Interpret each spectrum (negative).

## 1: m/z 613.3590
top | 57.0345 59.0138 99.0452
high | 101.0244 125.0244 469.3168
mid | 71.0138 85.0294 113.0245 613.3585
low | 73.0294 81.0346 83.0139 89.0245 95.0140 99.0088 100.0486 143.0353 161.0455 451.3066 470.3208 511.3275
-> Ion formula probably C32H53O11-. CE 27.5.
Peak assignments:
  m/z 613.3585 precursor
  m/z 451.3066 C26H43O6-
  m/z 161.0455 C6H9O5-
  m/z 125.0244 C6H5O3-
  m/z 113.0245 C5H5O3-
  m/z 101.0244 C4H5O3-
  m/z 99.0452 C5H7O2-
  m/z 85.0294 C4H5O2-
  m/z 83.0139 C4H3O2-
  m/z 73.0294 C3H5O2-
  m/z 71.0138 C3H3O2-
  m/z 59.0138 C2H3O2-
  m/z 57.0345 C3H5O-

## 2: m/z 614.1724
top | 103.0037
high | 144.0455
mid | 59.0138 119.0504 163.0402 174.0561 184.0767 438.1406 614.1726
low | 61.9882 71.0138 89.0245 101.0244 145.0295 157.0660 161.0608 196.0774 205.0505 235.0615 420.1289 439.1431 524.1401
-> Ion formula probably C26H32NO16-. CE 27.5.
Peak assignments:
  m/z 614.1726 precursor
  m/z 438.1406 C20H24NO10-
  m/z 184.0767 C12H10NO-
  m/z 174.0561 C10H8NO2-
  m/z 163.0402 C9H7O3-
  m/z 145.0295 C9H5O2-
  m/z 144.0455 C9H6NO-
  m/z 119.0504 C8H7O-
  m/z 103.0037 C3H3O4-
  m/z 59.0138 C2H3O2-

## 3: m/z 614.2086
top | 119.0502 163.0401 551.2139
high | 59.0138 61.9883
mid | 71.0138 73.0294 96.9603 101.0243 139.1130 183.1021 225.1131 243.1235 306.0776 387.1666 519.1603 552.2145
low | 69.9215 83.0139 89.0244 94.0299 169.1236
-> Ion formula probably C27H36NO15-. CE 27.5.
Peak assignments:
  m/z 387.1666 C18H27O9-
  m/z 306.0776 C18H12NO4-
  m/z 225.1131 C12H17O4-
  m/z 169.1236 C10H17O2-
  m/z 163.0401 C9H7O3-
  m/z 139.1130 C9H15O-
  m/z 119.0502 C8H7O-
  m/z 101.0243 C4H5O3-
  m/z 94.0299 C5H4NO-
  m/z 89.0244 C3H5O3-
  m/z 83.0139 C4H3O2-
  m/z 73.0294 C3H5O2-
  m/z 71.0138 C3H3O2-
  m/z 59.0138 C2H3O2-

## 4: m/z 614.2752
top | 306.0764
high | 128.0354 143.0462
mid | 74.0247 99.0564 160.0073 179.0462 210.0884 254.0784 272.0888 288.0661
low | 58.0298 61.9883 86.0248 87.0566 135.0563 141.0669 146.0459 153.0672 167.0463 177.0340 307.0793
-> Likely formula C28H45N3O10S ([M-H]-, ion C28H44N3O10S-). Class: Carboxylic acids and derivatives. CE 27.5.
Peak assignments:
  m/z 306.0764 C15H14O7-•
  m/z 288.0661 C10H14N3O5S-
  m/z 254.0784 C10H12N3O5-
  m/z 210.0884 C9H12N3O3-
  m/z 179.0462 C8H7N2O3-
  m/z 177.0340 C5H9N2O3S-
  m/z 160.0073 C5H6NO3S-
  m/z 143.0462 C5H7N2O3-
  m/z 128.0354 C5H6NO3-
  m/z 99.0564 C4H7N2O-
  m/z 74.0247 C2H4NO2-
  m/z 58.0298 C2H4NO-

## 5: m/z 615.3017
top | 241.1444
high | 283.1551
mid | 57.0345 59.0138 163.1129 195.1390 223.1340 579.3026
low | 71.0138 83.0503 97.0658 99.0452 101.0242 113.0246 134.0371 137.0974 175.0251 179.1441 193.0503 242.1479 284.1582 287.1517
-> Ion formula probably C30H47O13-. CE 27.5.
Peak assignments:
  m/z 283.1551 C15H23O5-
  m/z 241.1444 C13H21O4-
  m/z 223.1340 C13H19O3-
  m/z 195.1390 C12H19O2-
  m/z 193.0503 C10H9O4-
  m/z 179.1441 C12H19O-
  m/z 163.1129 C11H15O-
  m/z 97.0658 C6H9O-
  m/z 59.0138 C2H3O2-
  m/z 57.0345 C3H5O-

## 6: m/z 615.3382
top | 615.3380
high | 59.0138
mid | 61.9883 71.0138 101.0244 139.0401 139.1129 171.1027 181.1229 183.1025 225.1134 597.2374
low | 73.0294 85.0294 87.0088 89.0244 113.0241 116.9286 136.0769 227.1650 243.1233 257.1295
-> Fragments with one fitting formula: 139.1129 C9H15O-, 139.0401 C7H7O3-, 136.0769 C8H10NO-, 101.0244 C4H5O3-, 89.0244 C3H5O3-, 87.0088 C3H3O3-, 85.0294 C4H5O2-, 73.0294 C3H5O2-, 71.0138 C3H3O2-, 59.0138 C2H3O2-. CE 27.5.

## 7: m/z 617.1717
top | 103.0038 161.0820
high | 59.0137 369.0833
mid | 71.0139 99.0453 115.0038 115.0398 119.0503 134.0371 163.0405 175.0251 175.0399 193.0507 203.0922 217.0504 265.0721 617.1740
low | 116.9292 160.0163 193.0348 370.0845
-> Fragments with one fitting formula: 115.0038 C4H3O4-, 103.0038 C3H3O4-, 99.0453 C5H7O2-, 71.0139 C3H3O2-, 59.0137 C2H3O2-. CE 27.5.

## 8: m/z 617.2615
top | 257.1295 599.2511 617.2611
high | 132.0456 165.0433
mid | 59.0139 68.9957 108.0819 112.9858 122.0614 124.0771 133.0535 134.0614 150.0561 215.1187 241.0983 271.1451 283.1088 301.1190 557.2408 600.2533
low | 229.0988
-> Neutral losses: C2H4O2 to 557.2408. Fragments with one fitting formula: 150.0561 C8H8NO2-, 132.0456 C8H6NO-, 124.0771 C7H10NO-, 122.0614 C7H8NO-, 108.0819 C7H10N-, 59.0139 C2H3O2-. CE 27.5.

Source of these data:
Source given for the study: Sedum alfredii
Instrument: Q Exactive
Title: Reference metabolome of Sedum alfredii, several tissues, redundant spectra removed
